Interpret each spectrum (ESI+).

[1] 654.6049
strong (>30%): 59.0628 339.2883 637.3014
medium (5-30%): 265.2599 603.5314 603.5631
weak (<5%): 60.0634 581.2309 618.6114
Likely formula C40H76O5 ([M+NH4]+, ion C40H80NO5+). Class: Glycerolipids. Elutes at 8.1 min.
Peak formulas, by exact mass: m/z 339.2883 C21H39O3+

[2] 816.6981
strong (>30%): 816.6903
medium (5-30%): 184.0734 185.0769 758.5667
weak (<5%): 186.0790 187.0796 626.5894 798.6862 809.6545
Tentative composition C46H95N3O6P+. Another ion of the same compound would help confirm this. Elutes at 7.9 min.

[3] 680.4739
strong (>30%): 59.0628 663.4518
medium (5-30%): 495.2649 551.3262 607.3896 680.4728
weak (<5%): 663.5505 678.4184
Likely Tris(2,4-di-tert-butylphenyl)phosphate, CC(C)(C)c1ccc(OP(=O)(Oc2ccc(C(C)(C)C)cc2C(C)(C)C)Oc2ccc(C(C)(C)C)cc2C(C)(C)C)c(C(C)(C)C)c1 or a close isomer (C42H63O4P, [M+NH4]+). Class: Organic phosphoric acids and derivatives. Elutes at 8.1 min.
Peak formulas, by exact mass: m/z 495.2649 C30H40O4P+; m/z 551.3262 C34H48O4P+; m/z 607.3896 C38H56O4P+ (C4H11N lost); m/z 663.4518 C42H64O4P+ (NH3 lost)
Chance of each structure for C42H63O4P [M+NH4]+: 0.36 Tris(2,4-di-tert-butylphenyl)phosphate, CC(C)(C)c1ccc(OP(=O)(Oc2ccc(C(C)(C)C)cc2C(C)(C)C)Oc2ccc(C(C)(C)C)cc2C(C)(C)C)c(C(C)(C)C)c1; 0.04 tris(3,5-ditert-butylphenyl) phosphate, CC(C)(C)c1cc(OP(=O)(Oc2cc(C(C)(C)C)cc(C(C)(C)C)c2)Oc2cc(C(C)(C)C)cc(C(C)(C)C)c2)cc(C(C)(C)C)c1; 0.60 none of these

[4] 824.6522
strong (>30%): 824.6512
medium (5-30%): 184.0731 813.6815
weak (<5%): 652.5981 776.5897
Likely formula C48H90NO7P ([M+H]+, ion C48H91NO7P+). Elutes at 7.8 min.
Peak formulas, by exact mass: m/z 184.0731 C5H15NO4P+; m/z 824.6512 C48H91NO7P+ precursor

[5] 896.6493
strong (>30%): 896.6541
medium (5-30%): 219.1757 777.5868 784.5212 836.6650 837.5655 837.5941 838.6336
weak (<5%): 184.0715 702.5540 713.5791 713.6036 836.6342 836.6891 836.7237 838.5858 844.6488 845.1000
Tentative composition C52H92NNaO7P+. Another ion of the same compound would help confirm this. Elutes at 8.0 min.

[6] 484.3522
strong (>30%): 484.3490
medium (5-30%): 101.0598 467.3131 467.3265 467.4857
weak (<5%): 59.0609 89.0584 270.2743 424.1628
Precursor loses NH3 to 467.3265. Fragments with one fitting formula: 59.0609 C2H7N2+. Elutes at 9.2 min.

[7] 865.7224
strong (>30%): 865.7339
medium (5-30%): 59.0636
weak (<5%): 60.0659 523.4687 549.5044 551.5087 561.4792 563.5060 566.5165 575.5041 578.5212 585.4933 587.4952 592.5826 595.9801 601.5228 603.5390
Ion formula C54H98NaO6+; adduct and structure open. Another ion of the same compound would help confirm this. Elutes at 10.4 min.

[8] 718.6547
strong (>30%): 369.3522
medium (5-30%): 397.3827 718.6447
Likely the lipid CE 22:4 (C49H80O2, [M+NH4]+). Elutes at 10.9 min.
Peak formulas, by exact mass: m/z 369.3522 C27H45+; m/z 397.3827 C29H49+; m/z 718.6447 C49H84NO2+ precursor

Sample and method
Organism or sample type: Homo sapiens
Method: positive mode
Time: 3 months
Clinical group: stopped therapy within 6 months due to arthralgia
Treatment: aromatase inhibitor therapy
Material: serum
Data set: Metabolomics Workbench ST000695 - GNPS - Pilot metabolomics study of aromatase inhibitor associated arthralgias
